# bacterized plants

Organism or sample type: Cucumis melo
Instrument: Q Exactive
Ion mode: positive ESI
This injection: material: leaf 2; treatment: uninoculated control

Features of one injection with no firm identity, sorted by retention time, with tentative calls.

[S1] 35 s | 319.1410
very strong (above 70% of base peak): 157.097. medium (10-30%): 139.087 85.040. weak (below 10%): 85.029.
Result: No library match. Tentative formulas, best first: C15H19N4O4+, score 0.24. Low-mass fragments fit 157.097 C7H13N2O2+, 139.087 C7H11N2O+, 85.040 C3H5N2O+, 85.029 C4H5O2+.

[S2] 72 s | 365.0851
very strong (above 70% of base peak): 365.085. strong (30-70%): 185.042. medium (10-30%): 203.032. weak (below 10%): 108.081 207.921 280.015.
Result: C15H18NaO9+; most likely C15H18O9 as [M+Na]+. No structure assigned. Confidence 0.71.
Peak formulas, by exact mass: 185.042 C6H10NaO5+ | 203.032 C9H8NaO4+ | 365.085 C15H18NaO9+ precursor
Candidates for C15H18O9 [M+Na]+, with the chance of each: Caffeic acid 3-glucoside, O=C(O)C=Cc1ccc(O)c(OC2OC(CO)C(O)C(O)C2O)c1: 0.25 | Glucocaffeic acid, O=C(O)C=Cc1ccc(OC2OC(CO)C(O)C(O)C2O)c(O)c1: 0.06 | O=C(O)C(=Cc1ccc(O)cc1)OC1OC(CO)C(O)C(O)C1O: 0.03 | other: 0.66

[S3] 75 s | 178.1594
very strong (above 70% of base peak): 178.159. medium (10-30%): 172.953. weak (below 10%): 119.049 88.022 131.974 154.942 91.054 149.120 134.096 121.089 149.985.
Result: Best ion formula, uncertain: C12H20N+. The call may need more than this one scan.

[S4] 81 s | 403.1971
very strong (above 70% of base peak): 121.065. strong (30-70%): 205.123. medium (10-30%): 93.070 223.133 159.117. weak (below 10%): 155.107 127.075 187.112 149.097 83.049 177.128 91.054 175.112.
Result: C19H31O9+; most likely C19H30O9 as [M+H]+. No structure assigned. Confidence 0.84.
Peak formulas, by exact mass: 83.049 C5H7O+ | 93.070 C7H9+ | 121.065 C8H9O+ | 127.075 C7H11O2+ | 149.097 C10H13O+ | 155.107 C9H15O2+ | 159.117 C12H15+ | 187.112 C13H15O+ | 205.123 C13H17O2+ | 223.133 C13H19O3+

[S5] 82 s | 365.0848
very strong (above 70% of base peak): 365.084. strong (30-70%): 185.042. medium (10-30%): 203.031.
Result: C15H18NaO9+; most likely C15H18O9 as [M+Na]+. No structure assigned. Confidence 0.71.
Peak formulas, by exact mass: 185.042 C6H10NaO5+ | 203.031 C9H8NaO4+ | 365.084 C15H18NaO9+ precursor
Candidates for C15H18O9 [M+Na]+, with the chance of each: Caffeic acid 3-glucoside, O=C(O)C=Cc1ccc(O)c(OC2OC(CO)C(O)C(O)C2O)c1: 0.25 | Glucocaffeic acid, O=C(O)C=Cc1ccc(OC2OC(CO)C(O)C(O)C2O)c(O)c1: 0.05 | O=C(O)C(=Cc1ccc(O)cc1)OC1OC(CO)C(O)C(O)C1O: 0.04 | other: 0.66

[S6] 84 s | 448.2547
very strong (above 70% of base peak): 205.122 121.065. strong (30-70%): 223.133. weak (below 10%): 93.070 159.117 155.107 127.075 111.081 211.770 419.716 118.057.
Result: Best ion formula, uncertain: C21H38NO9+. Confidence 0.60.
Peak formulas, by exact mass: 93.070 C7H9+ | 111.081 C7H11O+ | 121.065 C8H9O+ | 127.075 C7H11O2+ | 155.107 C9H15O2+ | 159.117 C12H15+ | 205.122 C13H17O2+ | 223.133 C13H19O3+

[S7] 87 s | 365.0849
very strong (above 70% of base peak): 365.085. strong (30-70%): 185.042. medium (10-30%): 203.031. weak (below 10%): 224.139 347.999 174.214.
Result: C15H18NaO9+; most likely C15H18O9 as [M+Na]+. No structure assigned. Confidence 0.70.
Peak formulas, by exact mass: 185.042 C6H10NaO5+ | 203.031 C9H8NaO4+ | 365.085 C15H18NaO9+ precursor
Candidates for C15H18O9 [M+Na]+, with the chance of each: Caffeic acid 3-glucoside, O=C(O)C=Cc1ccc(O)c(OC2OC(CO)C(O)C(O)C2O)c1: 0.14 | Glucocaffeic acid, O=C(O)C=Cc1ccc(OC2OC(CO)C(O)C(O)C2O)c(O)c1: 0.06 | O=C(O)C(=Cc1ccc(O)cc1)OC1OC(CO)C(O)C(O)C1O: 0.05 | CC(=O)OC(=O)c1ccccc1OC1OC(CO)C(O)C(O)C1O: 0.04 | other: 0.71

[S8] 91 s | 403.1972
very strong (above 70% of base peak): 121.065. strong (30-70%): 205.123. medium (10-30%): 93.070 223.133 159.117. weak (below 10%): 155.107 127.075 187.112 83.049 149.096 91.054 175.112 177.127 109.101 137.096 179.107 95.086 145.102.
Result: C19H31O9+; most likely C19H30O9 as [M+H]+. No structure assigned. Confidence 0.84.
Peak formulas, by exact mass: 83.049 C5H7O+ | 91.054 C7H7+ | 93.070 C7H9+ | 121.065 C8H9O+ | 127.075 C7H11O2+ | 149.096 C10H13O+ | 155.107 C9H15O2+ | 159.117 C12H15+ | 187.112 C13H15O+ | 205.123 C13H17O2+ | 223.133 C13H19O3+

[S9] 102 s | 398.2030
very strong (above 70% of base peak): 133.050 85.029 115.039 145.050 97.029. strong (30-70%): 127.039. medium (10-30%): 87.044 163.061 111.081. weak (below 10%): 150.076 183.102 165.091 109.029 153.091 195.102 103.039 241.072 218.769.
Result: [M+NH4]+ of C16H28O10; a weak lead is C=C(C)CCOC1OC(COC2OCC(O)C(O)C2O)C(O)C(O)C1O or something close to it. Class: Fatty Acyls. Confidence 0.52.
Peak formulas, by exact mass: 85.029 C4H5O2+ | 87.044 C4H7O2+ | 97.029 C5H5O2+ | 103.039 C4H7O3+ | 109.029 C6H5O2+ | 111.081 C7H11O+ | 115.039 C5H7O3+ | 127.039 C6H7O3+ | 133.050 C5H9O4+ | 145.050 C6H9O4+ | 150.076 C5H12NO4+ | 153.091 C9H13O2+ | 163.061 C6H11O5+ | 165.091 C10H13O2+ | 183.102 C10H15O3+ | 195.102 C11H15O3+
Candidates for C16H28O10 [M+NH4]+, with the chance of each: C=C(C)CCOC1OC(COC2OCC(O)C(O)C2O)C(O)C(O)C1O: 0.08 | C=C(C)CCOC1OC(COC2OC(CO)C(O)C2O)C(O)C(O)C1O: 0.05 | CCC=CCOC1OC(COC2OCC(O)C(O)C2O)C(O)C(O)C1O: 0.05 | other: 0.82

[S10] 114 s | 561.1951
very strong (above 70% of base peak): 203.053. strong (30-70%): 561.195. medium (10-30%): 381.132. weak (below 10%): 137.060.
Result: [M+Na]+ of C26H34O12; probably Tanegoside (Not validated), COc1cc(C2OCC(C(OC3OC(CO)C(O)C(O)C3O)c3ccc(O)c(OC)c3)C2CO)ccc1O or a near isomer. Class: Lignan glycosides. Confidence 0.86.
Peak formulas, by exact mass: 203.053 C6H12NaO6+ | 381.132 C20H22NaO6+ | 561.195 C26H34NaO12+ precursor
Candidates for C26H34O12 [M+Na]+, with the chance of each: Tanegoside (Not validated), COc1cc(C2OCC(C(OC3OC(CO)C(O)C(O)C3O)c3ccc(O)c(OC)c3)C2CO)ccc1O: 0.18 | other: 0.82

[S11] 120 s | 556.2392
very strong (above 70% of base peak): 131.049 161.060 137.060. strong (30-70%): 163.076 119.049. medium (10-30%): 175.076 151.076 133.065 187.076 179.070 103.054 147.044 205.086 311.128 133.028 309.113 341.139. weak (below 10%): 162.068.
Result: [M+NH4]+ of C26H34O12; a weak lead is COc1cc(C(OC2OC(CO)C(O)C(O)C2O)C(CO)Oc2ccc(C=CCO)cc2OC)ccc1O or something close to it. Confidence 0.53.
Peak formulas, by exact mass: 103.054 C8H7+ | 119.049 C8H7O+ | 131.049 C9H7O+ | 133.028 C8H5O2+ | 133.065 C9H9O+ | 137.060 C8H9O2+ | 147.044 C9H7O2+ | 151.076 C9H11O2+ | 161.060 C10H9O2+ | 163.076 C10H11O2+ | 175.076 C11H11O2+ | 179.070 C10H11O3+ | 187.076 C12H11O2+ | 205.086 C12H13O3+
Candidates for C26H34O12 [M+NH4]+, with the chance of each: Citrusin A, COc1cc(C=CCO)ccc1OC(CO)C(O)c1ccc(OC2OC(CO)C(O)C(O)C2O)c(OC)c1: 0.30 | COc1ccc(C(OC2OC(CO)C(O)C(O)C2O)C(CO)Oc2ccc(C=CCO)cc2OC)cc1O: 0.13 | COc1cc(C(OC2OC(CO)C(O)C(O)C2O)C(CO)Oc2ccc(C=CCO)cc2OC)ccc1O: 0.11 | COc1cc(C(O)C(CO)Oc2ccc(C=CCOC3OC(CO)C(O)C(O)C3O)cc2OC)ccc1O: 0.07 | COc1cc(C(O)C(COC2OC(CO)C(O)C(O)C2O)Oc2ccc(C=CCO)cc2OC)ccc1O: 0.07 | other: 0.32

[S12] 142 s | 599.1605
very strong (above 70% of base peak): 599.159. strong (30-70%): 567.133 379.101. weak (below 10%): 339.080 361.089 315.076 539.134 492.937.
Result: C24H32NaO16+; most likely C24H32O16 as [M+Na]+. No structure assigned. A better scan would help confirm this. Confidence 0.80.
Peak formulas, by exact mass: 361.089 C16H18NaO8+ | 567.133 C23H28NaO15+ | 599.159 C24H32NaO16+ precursor

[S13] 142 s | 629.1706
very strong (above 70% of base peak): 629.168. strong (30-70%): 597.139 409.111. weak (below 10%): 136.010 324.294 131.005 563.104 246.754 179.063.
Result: Best ion formula, uncertain: C25H34NaO17+. A better scan would help confirm this.

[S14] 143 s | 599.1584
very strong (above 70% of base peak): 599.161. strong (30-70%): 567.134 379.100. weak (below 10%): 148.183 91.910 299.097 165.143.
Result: Best ion formula, uncertain: C24H32NaO16+. Confidence 0.51.
Peak formulas, by exact mass: 299.097 C10H19O10+ | 379.100 C16H20NaO9+ | 567.134 C23H28NaO15+ | 599.161 C24H32NaO16+ precursor

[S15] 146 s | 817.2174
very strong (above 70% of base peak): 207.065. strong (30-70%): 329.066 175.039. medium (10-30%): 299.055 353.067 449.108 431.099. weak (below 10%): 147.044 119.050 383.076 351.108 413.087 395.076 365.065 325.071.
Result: [M+H]+ of C38H40O20; a weak lead is 7-O-(6-sinapoylglucosyl)isoorientin, COc1cc(C=CC(=O)OCC2OC(Oc3cc4oc(-c5ccc(O)c(O)c5)cc(=O)c4c(O)c3C3OC(CO)C(O)C(O)C3O)C(O)C(O)C2O)cc(OC)c1O or something close to it. Class: Flavonoids. Confidence 0.53.
Peak formulas, by exact mass: 119.050 C8H7O+ | 147.044 C9H7O2+ | 175.039 C10H7O3+ | 207.065 C11H11O4+ | 299.055 C16H11O6+ | 329.066 C17H13O7+ | 351.108 C17H19O8+ | 353.067 C19H13O7+ | 383.076 C20H15O8+ | 395.076 C21H15O8+ | 413.087 C21H17O9+ | 431.099 C21H19O10+ | 449.108 C21H21O11+
Candidates for C38H40O20 [M+H]+, with the chance of each: 7-O-(6-sinapoylglucosyl)isoorientin, COc1cc(C=CC(=O)OCC2OC(Oc3cc4oc(-c5ccc(O)c(O)c5)cc(=O)c4c(O)c3C3OC(CO)C(O)C(O)C3O)C(O)C(O)C2O)cc(OC)c1O: 0.27 | other: 0.73
